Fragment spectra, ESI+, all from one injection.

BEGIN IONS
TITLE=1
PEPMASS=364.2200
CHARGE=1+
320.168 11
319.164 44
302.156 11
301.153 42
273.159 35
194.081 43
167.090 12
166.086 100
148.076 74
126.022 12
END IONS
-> Neutral losses: C2H7N to 319.164. tR 3.1 min.

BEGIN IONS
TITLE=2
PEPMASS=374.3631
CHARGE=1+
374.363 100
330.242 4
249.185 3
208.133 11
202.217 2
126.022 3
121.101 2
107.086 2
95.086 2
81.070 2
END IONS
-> Fragments with one fitting formula: 121.101 C9H13+, 107.086 C8H11+, 95.086 C7H11+, 81.070 C6H9+. tR 3.1 min.

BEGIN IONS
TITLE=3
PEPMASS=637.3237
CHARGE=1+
344.172 42 C16H26NO7+
343.165 13 C19H23N2O4+
320.168 17
319.165 78 C17H23N2O4+
301.154 52 C17H21N2O3+
291.170 12 C16H23N2O3+
273.159 40 C16H21N2O2+
194.081 37 C10H12NO3+
166.086 100 C9H12NO2+
148.076 65 C9H10NO+
END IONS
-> Tentative composition C34H45N4O8+. (p = 0.51). tR 3.1 min.

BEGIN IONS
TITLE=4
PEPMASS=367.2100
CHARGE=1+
349.201 24 C20H29O5+ loss of H2O
304.198 29
303.195 100 C19H27O3+ loss of CH2O2 + H2O
285.184 46 C19H25O2+ loss of CH6O4
257.190 32 C18H25O+
239.179 24 C18H23+
147.117 26 C11H15+
126.022 26
107.086 22 C8H11+
95.086 25 C7H11+
END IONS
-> Likely formula C20H30O6 ([M+H]+, ion C20H31O6+). (p = 0.86). tR 3.1 min.

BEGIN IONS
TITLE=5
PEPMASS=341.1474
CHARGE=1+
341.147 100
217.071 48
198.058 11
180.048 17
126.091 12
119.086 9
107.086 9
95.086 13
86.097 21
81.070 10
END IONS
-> Fragments with one fitting formula: 119.086 C9H11+, 107.086 C8H11+, 95.086 C7H11+, 86.097 C5H12N+, 81.070 C6H9+. Possible markers: 86.097 (leucine or isoleucine immonium). tR 3.1 min.

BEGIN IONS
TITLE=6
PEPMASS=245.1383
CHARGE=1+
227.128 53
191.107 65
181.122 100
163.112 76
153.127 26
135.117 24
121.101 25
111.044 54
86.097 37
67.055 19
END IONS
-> Neutral losses: H2O to 227.128, 3 H2O to 191.107, CH2O2 + H2O to 181.122. Fragments with one fitting formula: 135.117 C10H15+, 121.101 C9H13+, 86.097 C5H12N+, 67.055 C5H7+. Possible markers: 86.097 (leucine or isoleucine immonium). Tentative formulas, best first: C13H17N4O+, score 0.09. tR 3.1 min.

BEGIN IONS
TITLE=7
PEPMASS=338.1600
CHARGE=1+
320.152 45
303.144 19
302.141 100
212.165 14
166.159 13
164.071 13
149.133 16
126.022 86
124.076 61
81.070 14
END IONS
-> Tentative composition C17H24NO6+. This spectrum alone may not be enough to confirm it. tR 3.1 min.

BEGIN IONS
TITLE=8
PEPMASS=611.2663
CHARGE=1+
514.284 38 C26H44NO7S+ loss of H3NO3S
479.266 32
478.263 98
460.252 58 C22H38NO9+
336.240 29
335.236 100
317.226 25
227.143 21 C16H19O+
208.064 43 C7H14NO4S+
126.022 81 C2H8NO3S+
END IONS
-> Likely formula C26H43NO10S2 ([M+NH4]+, ion C26H47N2O10S2+). Class: Steroids and steroid derivatives. (p = 0.84). tR 3.1 min.

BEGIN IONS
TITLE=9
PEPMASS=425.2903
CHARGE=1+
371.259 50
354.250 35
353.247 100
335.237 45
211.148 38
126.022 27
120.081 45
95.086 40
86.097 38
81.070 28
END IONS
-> Neutral losses: 3 H2O to 371.259. Fragments with one fitting formula: 120.081 C8H10N+, 95.086 C7H11+, 86.097 C5H12N+, 81.070 C6H9+. Possible markers: 120.081 (phenylalanine immonium), 86.097 (leucine or isoleucine immonium). tR 3.1 min.

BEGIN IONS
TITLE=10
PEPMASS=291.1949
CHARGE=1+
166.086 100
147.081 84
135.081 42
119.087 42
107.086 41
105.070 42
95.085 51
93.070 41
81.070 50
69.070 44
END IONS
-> Fragments with one fitting formula: 107.086 C8H11+, 105.070 C8H9+, 95.085 C7H11+, 93.070 C7H9+, 81.070 C6H9+, 69.070 C5H9+. tR 3.1 min.

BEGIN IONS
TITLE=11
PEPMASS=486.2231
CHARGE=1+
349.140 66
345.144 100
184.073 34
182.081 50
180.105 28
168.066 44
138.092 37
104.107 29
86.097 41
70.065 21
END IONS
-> Fragments with one fitting formula: 104.107 C5H14NO+, 86.097 C5H12N+, 70.065 C4H8N+. Possible markers: 104.107 (choline), 70.065 (proline immonium). tR 3.1 min.

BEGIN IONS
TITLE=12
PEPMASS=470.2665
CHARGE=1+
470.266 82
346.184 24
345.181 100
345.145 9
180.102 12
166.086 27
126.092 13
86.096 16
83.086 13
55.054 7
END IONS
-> Fragments with one fitting formula: 86.096 C5H12N+, 83.086 C6H11+, 55.054 C4H7+. Possible markers: 86.096 (leucine or isoleucine immonium). tR 3.1 min.

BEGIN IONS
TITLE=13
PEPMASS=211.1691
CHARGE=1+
193.159 22 C13H21O+ loss of H2O
139.112 26 C9H15O+ loss of C4H8O
125.096 37 C8H13O+ loss of C5H10O
123.117 19 C9H15+ loss of C4H8O2
121.101 100 C9H13+ loss of C4H10O2
107.086 25 C8H11+
93.070 17 C7H9+
81.070 26 C6H9+
71.049 30 C4H7O+
57.034 28 C3H5O+
END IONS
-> Likely formula C13H22O2 ([M+H]+, ion C13H23O2+). (p = 0.86). tR 3.1 min.

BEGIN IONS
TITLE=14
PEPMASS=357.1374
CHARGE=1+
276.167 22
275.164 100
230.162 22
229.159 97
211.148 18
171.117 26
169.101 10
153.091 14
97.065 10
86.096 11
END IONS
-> Fragments with one fitting formula: 171.117 C13H15+, 169.101 C13H13+, 86.096 C5H12N+. Tentative formulas, best first: C18H21N4O2S+, score 0.34. tR 3.2 min.

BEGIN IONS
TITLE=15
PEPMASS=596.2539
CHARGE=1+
463.270 32
462.267 94 C22H40NO9+
338.255 18
337.252 69 C24H33O+
319.241 33 C24H31+
227.143 26 C16H19O+
209.133 28 C16H17+
208.064 29 C7H14NO4S+
199.148 17 C15H19+
126.022 100 C2H8NO3S+
END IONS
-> Tentatively 3-Sulfocholyltaurine, CC(CCC(=O)NCCS(=O)(=O)O)C1CCC2C3C(O)CC4CC(OS(=O)(=O)O)CCC4(C)C3CC(O)C12C or a related isomer (C26H45NO10S2, [M+H]+). Class: Steroids and steroid derivatives. (p = 0.52). tR 3.2 min.
Chance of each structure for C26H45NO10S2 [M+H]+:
- 3-Sulfocholyltaurine, CC(CCC(=O)NCCS(=O)(=O)O)C1CCC2C3C(O)CC4CC(OS(=O)(=O)O)CCC4(C)C3CC(O)C12C, p=40%
- CC(CCC(=O)NCCS(=O)(=O)O)C1CCC2C3C(OS(=O)(=O)O)CC4CC(O)CCC4(C)C3CC(O)C12C, p=13%
- CC(CCC(=O)NCCS(=O)(=O)O)C1CCC2C3C(OS(=O)(=O)O)C(O)C4CC(O)CCC4(C)C3CCC12C, p=6%
- something else, p=41%

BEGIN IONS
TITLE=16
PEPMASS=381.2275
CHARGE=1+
364.220 18
363.217 60 C21H31O5+ loss of H2O
346.209 14
345.206 48 C21H29O4+ loss of 2 H2O
194.126 13
193.123 85 C12H17O2+
176.115 15
175.112 100 C12H15O+
147.117 40 C11H15+
105.070 14 C8H9+
END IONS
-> Likely formula C21H32O6 ([M+H]+, ion C21H33O6+). (p = 0.75). tR 3.2 min.

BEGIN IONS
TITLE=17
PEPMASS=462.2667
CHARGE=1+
462.267 64 C26H40NO4S+ precursor
338.255 20
337.252 61 C24H33O+
319.242 34 C24H31+
227.143 26 C16H19O+
209.133 32 C16H17+
208.064 27 C7H14NO4S+
199.148 22 C15H19+
159.117 19 C12H15+
126.022 100 C2H8NO3S+
END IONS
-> Tentative composition C26H40NO4S+. (p = 0.64). tR 3.2 min.

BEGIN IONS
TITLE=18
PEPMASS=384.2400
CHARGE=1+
333.206 40
315.195 100
285.184 36 C19H25O2+ loss of CH9NO4
275.164 65 C17H23O3+
269.189 43 C19H25O+
229.159 35
199.149 35 C15H19+
167.107 38 C10H15O2+
147.081 46 C10H11O+
107.086 92 C8H11+
END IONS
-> Ion formula C20H34NO6+; adduct and structure open. (p = 0.92). tR 3.2 min.

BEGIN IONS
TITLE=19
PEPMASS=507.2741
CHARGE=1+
507.274 100 C23H43N2O8S+ precursor
382.258 49 C21H36NO5+
221.154 42 C14H21O2+
203.143 24 C14H19O+
185.133 21 C14H17+
175.148 20 C13H19+
144.102 25 C7H14NO2+
126.022 71 C2H8NO3S+
85.028 49 C4H5O2+
60.081 27 C3H10N+
END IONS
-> Likely formula C23H42N2O8S ([M+H]+, ion C23H43N2O8S+). (p = 0.78). tR 3.2 min.
Chance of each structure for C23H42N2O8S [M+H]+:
- C[N+](C)(C)CC(CC(=O)[O-])OC(=O)CCCCCCCC=CCCCC(=O)NCCS(=O)(=O)O (in silico), p=11%
- something else, p=89%

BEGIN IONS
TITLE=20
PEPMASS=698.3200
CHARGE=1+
698.322 19 C35H48N5O8S+ precursor
451.175 43
450.170 100
325.154 20
301.154 26
284.150 15
283.144 24
271.144 19
225.139 15
180.102 24 C10H14NO2+
END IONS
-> Likely formula C35H47N5O8S ([M+H]+, ion C35H48N5O8S+). Class: Tetrapyrroles and derivatives. (p = 0.85). tR 3.2 min.

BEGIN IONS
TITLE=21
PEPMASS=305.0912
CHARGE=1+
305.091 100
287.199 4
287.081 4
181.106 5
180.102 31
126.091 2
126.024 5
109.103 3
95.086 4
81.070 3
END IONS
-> Neutral losses: H2O to 287.081. Fragments with one fitting formula: 95.086 C7H11+, 81.070 C6H9+. Tentative formulas, best first: C10H17N4O5S+, score 0.10. tR 3.2 min.

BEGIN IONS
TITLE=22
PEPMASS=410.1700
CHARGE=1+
410.174 16 C19H28N3O5S+ precursor
286.162 11
285.159 49 C17H21N2O2+
265.159 4
244.152 18
243.149 100 C15H19N2O+
243.126 5
126.022 8 C2H8NO3S+
103.039 7 C4H7O3+
86.097 4
END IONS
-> Tentative composition C19H28N3O5S+. (p = 0.58). tR 3.2 min.

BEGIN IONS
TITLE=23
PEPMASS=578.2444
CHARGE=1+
463.271 36
462.267 100 C22H40NO9+
337.252 64 C24H33O+
319.242 31 C24H31+
227.143 24 C16H19O+
213.164 21 C16H21+
209.132 22 C16H17+
208.064 22 C7H14NO4S+
159.117 20 C12H15+
126.022 83 C2H8NO3S+
END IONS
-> Tentatively 3-Sulfocholyltaurine, CC(CCC(=O)NCCS(=O)(=O)O)C1CCC2C3C(O)CC4CC(OS(=O)(=O)O)CCC4(C)C3CC(O)C12C or a related isomer (C26H45NO10S2, [M+H-H2O]+). Class: Steroids and steroid derivatives. (p = 0.52). tR 3.2 min.
Chance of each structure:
- 3-Sulfocholyltaurine, CC(CCC(=O)NCCS(=O)(=O)O)C1CCC2C3C(O)CC4CC(OS(=O)(=O)O)CCC4(C)C3CC(O)C12C as [M+H-H2O]+, p=20%
- CC(CCC(=O)NCCS(=O)(=O)O)C1CCC2C3C(OS(=O)(=O)O)CC4CC(O)CCC4(C)C3CC(O)C12C as [M+H-H2O]+, p=7%
- CC(CCC(=O)NCCS(=O)(=O)O)C1CCC2C3C(O)C=C4CC(OS(=O)(=O)O)CCC4(C)C3CCC12C as [M+H]+, p=6%
- something else, p=67%

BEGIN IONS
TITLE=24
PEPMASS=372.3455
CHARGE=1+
372.347 100 C22H46NO3+ precursor
232.097 3
216.196 3 C12H26NO2+
126.022 3
124.076 3 C7H10NO+
121.102 2 C9H13+
107.086 2 C8H11+
86.096 2 C5H12N+
81.070 2 C6H9+
69.070 2 C5H9+
END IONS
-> Tentative composition C22H46NO3+. (p = 0.78). tR 3.2 min.

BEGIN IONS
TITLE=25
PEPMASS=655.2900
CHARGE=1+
480.279 23
463.271 30
462.268 100
337.252 51
319.242 25
227.143 16 C16H19O+
209.133 14
208.064 14 C7H14NO4S+
126.022 43 C2H8NO3S+
86.096 19 C5H12N+
END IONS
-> Likely formula C28H47NO11S2 ([M+NH4]+, ion C28H51N2O11S2+). (p = 0.75). tR 3.2 min.

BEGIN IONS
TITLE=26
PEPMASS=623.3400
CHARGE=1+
592.321 15
591.318 33 C33H43N4O6+ loss of CH4O
468.246 25
467.239 63 C26H33N3O5+•
466.234 100 C26H32N3O5+
344.171 16 C16H26NO7+
343.165 29 C19H23N2O4+
301.154 18 C17H21N2O3+
299.138 12 C17H19N2O3+
86.097 19 C5H12N+
END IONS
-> Tentative composition C34H47N4O7+. (p = 0.66). tR 3.2 min.

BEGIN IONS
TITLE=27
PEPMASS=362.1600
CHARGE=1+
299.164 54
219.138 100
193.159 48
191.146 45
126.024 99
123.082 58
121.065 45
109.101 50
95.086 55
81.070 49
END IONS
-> Fragments with one fitting formula: 109.101 C8H13+, 95.086 C7H11+, 81.070 C6H9+. tR 3.2 min.

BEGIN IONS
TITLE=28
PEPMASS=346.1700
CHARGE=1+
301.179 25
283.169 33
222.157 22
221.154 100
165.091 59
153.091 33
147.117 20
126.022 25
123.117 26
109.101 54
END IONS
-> Fragments with one fitting formula: 147.117 C11H15+, 123.117 C9H15+, 109.101 C8H13+. tR 3.3 min.

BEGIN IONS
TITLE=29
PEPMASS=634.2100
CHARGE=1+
538.247 7
537.239 40
536.236 100 C24H42NO8S2+ loss of C2H3KO2
520.271 10
518.229 6
500.215 6 C24H38NO6S2+
462.269 6
148.004 16
120.081 8 C8H10N+
86.096 17 C5H12N+
END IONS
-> Tentatively 3-Sulfocholyltaurine, CC(CCC(=O)NCCS(=O)(=O)O)C1CCC2C3C(O)CC4CC(OS(=O)(=O)O)CCC4(C)C3CC(O)C12C or a related isomer (C26H45NO10S2, [M+K]+). Class: Steroids and steroid derivatives. Another ion of the same compound would help confirm this. (p = 0.51). tR 3.3 min.

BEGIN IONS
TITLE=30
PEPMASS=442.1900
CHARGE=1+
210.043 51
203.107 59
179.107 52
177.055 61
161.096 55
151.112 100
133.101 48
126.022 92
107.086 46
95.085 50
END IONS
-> Fragments with one fitting formula: 133.101 C10H13+, 107.086 C8H11+, 95.085 C7H11+. Tentative formulas, best first: C21H32NO7S+, score 0.26. tR 3.3 min.

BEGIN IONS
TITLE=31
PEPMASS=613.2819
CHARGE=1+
498.289 20 C23H48NO6S2+
480.278 33
463.271 33
462.267 100 C22H40NO9+
337.252 52
319.241 25
227.143 18 C16H19O+
209.133 17
208.064 16 C7H14NO4S+
126.022 46 C2H8NO3S+
END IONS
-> Tentatively 3-Sulfocholyltaurine, CC(CCC(=O)NCCS(=O)(=O)O)C1CCC2C3C(O)CC4CC(OS(=O)(=O)O)CCC4(C)C3CC(O)C12C or a related isomer (C26H45NO10S2, [M+NH4]+). Class: Steroids and steroid derivatives. (p = 0.52). tR 3.3 min.
Chance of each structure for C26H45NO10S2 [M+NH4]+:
- 3-Sulfocholyltaurine, CC(CCC(=O)NCCS(=O)(=O)O)C1CCC2C3C(O)CC4CC(OS(=O)(=O)O)CCC4(C)C3CC(O)C12C, p=28%
- CC(CCC(=O)NCCS(=O)(=O)O)C1CCC2C3C(OS(=O)(=O)O)CC4CC(O)CCC4(C)C3CC(O)C12C, p=14%
- CC(CCC(=O)NCCS(=O)(=O)O)C1CCC2C3C(O)CC4CC(O)CCC4(C)C3CC(OS(=O)(=O)O)C12C (in silico), p=3%
- something else, p=55%

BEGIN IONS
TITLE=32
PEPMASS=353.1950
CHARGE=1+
317.217 15
307.190 25 C18H27O4+ loss of CH2O2
289.179 18 C18H25O3+ loss of CH2O2 + H2O
167.107 100 C10H15O2+
153.091 18 C9H13O2+
143.089 16
127.112 17 C8H15O+
126.022 21
121.101 15 C9H13+
107.086 50 C8H11+
END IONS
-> Likely formula C19H28O6 ([M+H]+, ion C19H29O6+). (p = 0.76). tR 3.3 min.

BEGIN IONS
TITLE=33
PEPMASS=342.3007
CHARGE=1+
342.300 100 C20H40NO3+ precursor
219.178 6
219.138 6
177.128 17 C12H17O+
126.022 10
121.101 14 C9H13+
109.101 7 C8H13+
107.086 8 C8H11+
95.085 7 C7H11+
81.070 5 C6H9+
END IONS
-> Tentative composition C20H40NO3+. (p = 0.73). tR 3.3 min.

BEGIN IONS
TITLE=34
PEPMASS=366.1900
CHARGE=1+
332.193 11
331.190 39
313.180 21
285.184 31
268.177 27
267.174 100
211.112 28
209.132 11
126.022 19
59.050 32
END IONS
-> Fragments with one fitting formula: 59.050 C3H7O+. tR 3.3 min.

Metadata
Sample origin: Mus musculus
Instrument: Q Exactive
Time: age 10.5 weeks
Health: healthy
Material: feces
Method: RPLC positive mode Q Exactive
Treatment: air (control)
Medium: high-fat diet
Genotype: Ldlr knockout
Project: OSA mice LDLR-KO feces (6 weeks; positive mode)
